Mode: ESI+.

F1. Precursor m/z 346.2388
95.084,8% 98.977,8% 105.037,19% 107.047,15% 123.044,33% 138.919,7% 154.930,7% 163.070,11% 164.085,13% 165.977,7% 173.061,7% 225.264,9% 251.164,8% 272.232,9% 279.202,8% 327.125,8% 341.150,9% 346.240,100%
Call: Best ion formula, uncertain: C21H32NO3+. A better scan would help confirm this. Eluted at 5.1 min.

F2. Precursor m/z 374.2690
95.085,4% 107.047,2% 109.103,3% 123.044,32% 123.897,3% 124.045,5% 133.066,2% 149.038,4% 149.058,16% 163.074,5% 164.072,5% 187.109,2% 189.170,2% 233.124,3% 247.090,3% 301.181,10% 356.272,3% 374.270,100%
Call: Best ion formula, uncertain: C23H36NO3+. Estimated probability 0.86. Eluted at 5.7 min.
Peak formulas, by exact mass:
- 374.270 = C23H36NO3+ (precursor)
- 301.181 = C19H25O3+
- 123.044 = C7H7O2+
- 95.085 = C7H11+

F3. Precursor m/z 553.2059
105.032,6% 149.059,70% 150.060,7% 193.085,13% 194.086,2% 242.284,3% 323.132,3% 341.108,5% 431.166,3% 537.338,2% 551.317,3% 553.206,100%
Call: Best ion formula, uncertain: C28H34NaO10+. A better scan would help confirm this. Estimated probability 0.81. Eluted at 5.9 min.
Possible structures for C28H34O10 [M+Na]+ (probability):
- O=C(CCCCC(=O)OCCOCCC(=O)Oc1ccccc1)OCCOCCOC(=O)c1ccccc1: 0.15
- bis[2-(2-benzoyloxyethoxy)ethyl] hexanedioate, O=C(CCCCC(=O)OCCOCCOC(=O)c1ccccc1)OCCOCCOC(=O)c1ccccc1: 0.12
- other: 0.73
Peak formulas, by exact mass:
- 553.206 = C28H34NaO10+ (precursor)
- 431.166 = C21H28NaO8+
- 193.085 = C9H14NaO3+
- 149.059 = C9H9O2+

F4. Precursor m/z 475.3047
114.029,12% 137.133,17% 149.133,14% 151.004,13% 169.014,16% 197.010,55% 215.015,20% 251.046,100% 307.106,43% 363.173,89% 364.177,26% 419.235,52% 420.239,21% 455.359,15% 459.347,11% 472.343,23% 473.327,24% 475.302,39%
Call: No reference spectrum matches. No formula scored well. Small ions: 149.133 C11H17+, 137.133 C10H17+. Eluted at 7.1 min.

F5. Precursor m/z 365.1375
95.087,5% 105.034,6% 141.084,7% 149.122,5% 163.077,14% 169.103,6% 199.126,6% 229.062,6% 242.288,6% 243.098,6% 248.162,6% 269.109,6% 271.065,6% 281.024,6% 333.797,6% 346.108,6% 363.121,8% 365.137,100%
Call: Best ion formula, uncertain: C20H22NaO5+. A better scan would help confirm this. Eluted at 5.4 min.

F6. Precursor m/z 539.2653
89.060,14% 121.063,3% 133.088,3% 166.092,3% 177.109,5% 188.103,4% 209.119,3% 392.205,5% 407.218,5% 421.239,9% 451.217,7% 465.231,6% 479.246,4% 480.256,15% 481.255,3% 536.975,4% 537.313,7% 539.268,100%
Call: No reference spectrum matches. No formula scored well. Mass differences fit C2H4O2 to 479.246. Small ions: 89.060 C4H9O2+. Commonly read as 89.060 (polyethylene glycol unit), though other structures fit. Eluted at 6.3 min.

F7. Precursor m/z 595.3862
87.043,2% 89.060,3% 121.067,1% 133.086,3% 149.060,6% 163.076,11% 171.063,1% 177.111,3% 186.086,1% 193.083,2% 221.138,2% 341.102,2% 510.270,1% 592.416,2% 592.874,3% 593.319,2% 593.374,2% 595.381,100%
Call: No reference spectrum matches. No formula scored well. Small ions: 89.060 C4H9O2+. Commonly read as 89.060 (polyethylene glycol unit), though other structures fit. Eluted at 6.3 min.

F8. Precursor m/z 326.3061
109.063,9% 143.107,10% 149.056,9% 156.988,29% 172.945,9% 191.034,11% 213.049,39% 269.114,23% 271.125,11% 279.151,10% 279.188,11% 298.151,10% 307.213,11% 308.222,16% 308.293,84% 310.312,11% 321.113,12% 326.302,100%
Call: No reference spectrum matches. No formula scored well. Small ions: 143.107 C8H15O2+. Eluted at 5.7 min.

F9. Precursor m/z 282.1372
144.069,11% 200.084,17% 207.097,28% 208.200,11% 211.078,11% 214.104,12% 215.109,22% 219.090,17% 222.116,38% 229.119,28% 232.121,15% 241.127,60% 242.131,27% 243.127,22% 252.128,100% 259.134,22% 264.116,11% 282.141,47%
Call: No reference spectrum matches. No formula scored well. Mass differences fit CH2O to 252.128, C2H4O2 to 222.116. Eluted at 7.0 min.

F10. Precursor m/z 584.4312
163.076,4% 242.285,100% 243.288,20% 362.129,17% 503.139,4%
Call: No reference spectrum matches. Formula candidates: C36H58NO5+, score 0.26. Eluted at 5.9 min.

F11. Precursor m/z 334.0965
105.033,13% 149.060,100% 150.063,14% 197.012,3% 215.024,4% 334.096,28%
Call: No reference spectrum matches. No formula scored well. Eluted at 5.3 min.

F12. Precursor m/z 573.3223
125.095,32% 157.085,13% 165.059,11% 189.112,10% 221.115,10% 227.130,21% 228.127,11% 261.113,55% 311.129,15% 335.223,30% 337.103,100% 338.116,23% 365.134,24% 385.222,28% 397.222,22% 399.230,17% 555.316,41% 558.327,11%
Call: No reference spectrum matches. No formula scored well. Mass differences fit H2O to 555.316. Eluted at 5.2 min.

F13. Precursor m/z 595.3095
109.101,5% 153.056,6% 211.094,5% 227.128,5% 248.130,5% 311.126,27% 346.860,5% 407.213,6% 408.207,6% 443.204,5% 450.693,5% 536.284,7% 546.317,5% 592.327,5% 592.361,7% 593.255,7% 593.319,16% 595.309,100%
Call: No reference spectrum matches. No formula scored well. Small ions: 153.056 C8H9O3+, 109.101 C8H13+. Eluted at 5.2 min.

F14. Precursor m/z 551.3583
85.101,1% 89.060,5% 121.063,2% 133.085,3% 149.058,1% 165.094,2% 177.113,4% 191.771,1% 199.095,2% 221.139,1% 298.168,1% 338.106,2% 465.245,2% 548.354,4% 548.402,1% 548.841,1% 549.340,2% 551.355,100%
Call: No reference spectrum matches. No formula scored well. Small ions: 89.060 C4H9O2+, 85.101 C6H13+. Commonly read as 89.060 (polyethylene glycol unit), though other structures fit. Eluted at 6.3 min.

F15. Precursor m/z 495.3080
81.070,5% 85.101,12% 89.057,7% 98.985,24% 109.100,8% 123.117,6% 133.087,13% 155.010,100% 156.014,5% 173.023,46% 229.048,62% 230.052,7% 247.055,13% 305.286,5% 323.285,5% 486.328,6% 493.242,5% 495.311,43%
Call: Likely the lipid LPG O-18:2 (C24H47O8P, [M+H]+). Estimated probability 0.72. Eluted at 6.3 min.
Peak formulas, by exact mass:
- 495.311 = C24H48O8P+ (precursor)
- 305.286 = C21H37O+
- 229.048 = C6H14O7P+
- 155.010 = C3H8O5P+
- 133.087 = C6H13O3+
- 123.117 = C9H15+
- 98.985 = H4O4P+
- 85.101 = C6H13+
- 81.070 = C6H9+

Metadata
Species: Homo sapiens
Mass spectrometer: maXis
Material: feces
Project: Danone fermentation study
